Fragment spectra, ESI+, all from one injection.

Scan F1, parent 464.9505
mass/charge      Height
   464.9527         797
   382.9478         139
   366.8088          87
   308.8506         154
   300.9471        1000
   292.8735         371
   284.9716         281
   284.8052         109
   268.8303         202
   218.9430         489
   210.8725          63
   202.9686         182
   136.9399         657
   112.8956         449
Reads as inorganic or metal-containing ion. Confidence 0.80. Observed at 0.4 min.

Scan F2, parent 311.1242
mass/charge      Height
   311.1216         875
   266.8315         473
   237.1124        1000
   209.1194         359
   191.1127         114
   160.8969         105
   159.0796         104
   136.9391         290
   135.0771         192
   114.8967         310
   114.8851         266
Best ion formula, uncertain: C19H19O4+. This spectrum alone may not be enough to confirm it. Observed at 0.4 min.

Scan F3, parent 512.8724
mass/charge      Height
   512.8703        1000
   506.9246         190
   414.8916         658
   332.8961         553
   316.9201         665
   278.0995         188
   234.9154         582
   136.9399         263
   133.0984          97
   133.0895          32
Reads as inorganic or metal-containing ion. Confidence 0.80. Observed at 0.4 min.

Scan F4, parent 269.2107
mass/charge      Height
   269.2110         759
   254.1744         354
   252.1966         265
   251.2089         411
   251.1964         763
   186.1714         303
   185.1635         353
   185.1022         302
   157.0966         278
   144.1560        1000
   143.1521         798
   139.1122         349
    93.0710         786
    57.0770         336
Best ion formula, uncertain: C16H29O3+. This spectrum alone may not be enough to confirm it. Observed at 0.1 min.

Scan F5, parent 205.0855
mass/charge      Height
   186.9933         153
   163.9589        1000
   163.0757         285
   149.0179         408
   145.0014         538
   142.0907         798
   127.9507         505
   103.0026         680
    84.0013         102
Losses from the precursor: C2H2O to 163.0757. Formula: undetermined. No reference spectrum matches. Observed at 0.2 min.

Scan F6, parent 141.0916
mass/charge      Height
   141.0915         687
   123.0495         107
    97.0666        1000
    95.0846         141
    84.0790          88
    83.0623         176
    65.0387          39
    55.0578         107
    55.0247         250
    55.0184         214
Best ion formula, uncertain: C8H13O2+. This ion alone may not settle the call. Observed at 0.1 min.

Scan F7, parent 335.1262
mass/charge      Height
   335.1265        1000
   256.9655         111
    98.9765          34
The ion is C19H20NaO4+. This ion alone may not settle the call. Observed at 0.2 min.

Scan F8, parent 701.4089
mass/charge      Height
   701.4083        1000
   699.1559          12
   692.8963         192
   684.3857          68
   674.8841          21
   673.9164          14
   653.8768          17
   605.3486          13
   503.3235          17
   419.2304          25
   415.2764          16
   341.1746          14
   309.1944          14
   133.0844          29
Losses from the precursor: NH3 to 684.3857. Formula: undetermined. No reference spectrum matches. Observed at 0.3 min.

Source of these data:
Organism or sample type: Homo sapiens
Material: white adipose tissue
Method: positive ion mode
Treatment: vehicle control (untreated)
Data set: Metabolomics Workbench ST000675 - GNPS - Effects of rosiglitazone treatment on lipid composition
